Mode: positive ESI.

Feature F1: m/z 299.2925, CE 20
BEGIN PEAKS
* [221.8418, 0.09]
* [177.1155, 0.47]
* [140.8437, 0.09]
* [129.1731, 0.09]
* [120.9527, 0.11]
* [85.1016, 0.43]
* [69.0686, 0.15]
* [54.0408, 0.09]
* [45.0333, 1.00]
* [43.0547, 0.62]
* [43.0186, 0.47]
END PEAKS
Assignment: Best ion formula, uncertain: C19H39O2+. RT 1606 s.
Peaks:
- 85.1016: C6H13+
- 45.0333: C2H5O+
- 43.0547: C3H7+
- 43.0186: C2H3O+

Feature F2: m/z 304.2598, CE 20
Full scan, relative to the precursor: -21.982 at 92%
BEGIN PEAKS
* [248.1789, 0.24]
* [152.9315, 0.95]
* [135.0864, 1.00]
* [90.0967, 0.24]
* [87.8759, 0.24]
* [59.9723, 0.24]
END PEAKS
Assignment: Best ion formula, uncertain: C18H35NNaO+. This ion alone may not settle the call. Some main peaks are unassigned, so the spectrum may be mixed. RT 1609 s.

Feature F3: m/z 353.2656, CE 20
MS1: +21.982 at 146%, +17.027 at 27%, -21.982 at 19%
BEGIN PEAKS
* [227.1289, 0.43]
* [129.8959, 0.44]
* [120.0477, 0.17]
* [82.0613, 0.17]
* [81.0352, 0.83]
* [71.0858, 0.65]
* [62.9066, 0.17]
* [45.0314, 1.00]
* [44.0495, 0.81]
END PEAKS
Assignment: Low-mass fragments fit 71.0858 C5H11+, 44.0495 C2H6N+. No formula scored well. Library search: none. RT 1606 s.

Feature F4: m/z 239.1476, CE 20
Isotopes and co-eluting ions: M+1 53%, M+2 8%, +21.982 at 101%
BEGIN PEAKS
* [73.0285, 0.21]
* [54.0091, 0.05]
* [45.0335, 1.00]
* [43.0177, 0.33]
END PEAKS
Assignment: Low-mass fragments fit 45.0335 C2H5O+, 43.0177 C2H3O+. No formula scored well. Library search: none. RT 1608 s.

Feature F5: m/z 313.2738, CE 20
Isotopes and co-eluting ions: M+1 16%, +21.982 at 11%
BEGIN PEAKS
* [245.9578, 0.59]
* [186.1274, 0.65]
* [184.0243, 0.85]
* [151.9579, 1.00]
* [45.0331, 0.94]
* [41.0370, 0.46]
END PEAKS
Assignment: Best ion formula, uncertain: C19H37O3+. A better scan would help confirm this. Some main peaks are unassigned, so the spectrum may be mixed. RT 1609 s.

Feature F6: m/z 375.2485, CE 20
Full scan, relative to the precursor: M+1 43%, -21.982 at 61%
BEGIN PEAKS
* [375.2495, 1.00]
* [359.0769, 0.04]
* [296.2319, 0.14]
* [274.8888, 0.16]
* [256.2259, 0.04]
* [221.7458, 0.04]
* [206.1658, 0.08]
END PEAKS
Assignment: Best ion formula, uncertain: C21H36NaO4+. This ion alone may not settle the call. RT 1608 s.

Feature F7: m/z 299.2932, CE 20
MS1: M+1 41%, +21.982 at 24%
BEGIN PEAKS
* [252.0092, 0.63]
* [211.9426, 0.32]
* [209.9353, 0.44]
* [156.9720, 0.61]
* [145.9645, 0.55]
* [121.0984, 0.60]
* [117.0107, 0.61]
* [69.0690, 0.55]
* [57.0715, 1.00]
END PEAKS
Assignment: Best ion formula, uncertain: C19H39O2+. Some main peaks are unassigned, so the spectrum may be mixed. RT 1608 s.

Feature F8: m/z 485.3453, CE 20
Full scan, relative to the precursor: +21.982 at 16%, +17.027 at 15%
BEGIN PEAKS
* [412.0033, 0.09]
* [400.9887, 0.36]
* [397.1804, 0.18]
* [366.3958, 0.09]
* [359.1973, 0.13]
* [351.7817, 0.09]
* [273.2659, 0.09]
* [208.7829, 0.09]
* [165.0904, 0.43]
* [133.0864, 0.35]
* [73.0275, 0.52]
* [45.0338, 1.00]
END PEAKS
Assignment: Best ion formula, uncertain: C27H49O7+. RT 1609 s.
Peaks:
- 165.0904: C10H13O2+
- 73.0275: C3H5O2+
- 45.0338: C2H5O+

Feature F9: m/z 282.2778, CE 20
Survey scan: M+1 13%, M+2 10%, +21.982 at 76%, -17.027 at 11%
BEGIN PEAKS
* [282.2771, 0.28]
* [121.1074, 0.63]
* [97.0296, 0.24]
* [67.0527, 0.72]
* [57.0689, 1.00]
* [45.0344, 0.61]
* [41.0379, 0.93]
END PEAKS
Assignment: Best ion formula, uncertain: C18H36NO+. RT 1607 s.

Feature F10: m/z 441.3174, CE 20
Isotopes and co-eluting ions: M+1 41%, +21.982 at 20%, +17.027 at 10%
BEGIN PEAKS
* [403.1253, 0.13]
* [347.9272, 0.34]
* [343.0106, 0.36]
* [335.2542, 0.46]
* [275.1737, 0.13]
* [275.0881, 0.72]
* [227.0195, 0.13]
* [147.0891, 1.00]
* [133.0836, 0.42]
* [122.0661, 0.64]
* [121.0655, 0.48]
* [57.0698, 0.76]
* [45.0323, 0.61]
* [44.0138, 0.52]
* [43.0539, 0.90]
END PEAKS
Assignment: Low-mass fragments fit 57.0698 C4H9+, 43.0539 C3H7+. No formula scored well. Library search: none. RT 1609 s.

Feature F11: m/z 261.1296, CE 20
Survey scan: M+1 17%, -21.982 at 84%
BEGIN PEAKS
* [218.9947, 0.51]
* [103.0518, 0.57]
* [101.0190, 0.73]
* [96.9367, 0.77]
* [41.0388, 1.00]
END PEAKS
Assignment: The ion is C10H22NaO6+. This ion alone may not settle the call. RT 1606 s.

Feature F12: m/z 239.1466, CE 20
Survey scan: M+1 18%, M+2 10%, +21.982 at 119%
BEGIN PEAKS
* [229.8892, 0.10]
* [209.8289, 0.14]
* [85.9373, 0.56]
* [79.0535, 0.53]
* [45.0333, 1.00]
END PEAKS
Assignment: Low-mass fragments fit 79.0535 C6H7+, 45.0333 C2H5O+. No formula scored well. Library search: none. RT 1606 s.

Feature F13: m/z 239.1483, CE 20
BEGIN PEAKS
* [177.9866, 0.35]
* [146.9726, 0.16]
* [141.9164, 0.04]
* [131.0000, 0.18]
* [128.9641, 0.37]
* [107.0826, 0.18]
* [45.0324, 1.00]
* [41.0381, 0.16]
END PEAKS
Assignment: The ion is C10H23O6+. A better scan would help confirm this. Some main peaks are unassigned, so the spectrum may be mixed. The spectrum may be mixed. RT 1607 s.

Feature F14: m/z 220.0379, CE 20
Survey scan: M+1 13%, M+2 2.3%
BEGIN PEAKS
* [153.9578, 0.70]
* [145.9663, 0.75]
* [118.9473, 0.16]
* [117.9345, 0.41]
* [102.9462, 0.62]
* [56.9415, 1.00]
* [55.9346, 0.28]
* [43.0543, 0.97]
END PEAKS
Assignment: Likely inorganic or metal-containing ion. RT 1607 s.

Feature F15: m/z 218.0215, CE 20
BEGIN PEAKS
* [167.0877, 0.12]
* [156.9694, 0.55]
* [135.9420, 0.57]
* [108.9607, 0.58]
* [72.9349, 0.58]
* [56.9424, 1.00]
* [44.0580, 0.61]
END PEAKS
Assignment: Likely inorganic or metal-containing ion. RT 1609 s.

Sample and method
Source: Homo sapiens
Instrument: Bruker TIMS tof MS
Extract: FASP residue (concentrate)
Material: urine
Sample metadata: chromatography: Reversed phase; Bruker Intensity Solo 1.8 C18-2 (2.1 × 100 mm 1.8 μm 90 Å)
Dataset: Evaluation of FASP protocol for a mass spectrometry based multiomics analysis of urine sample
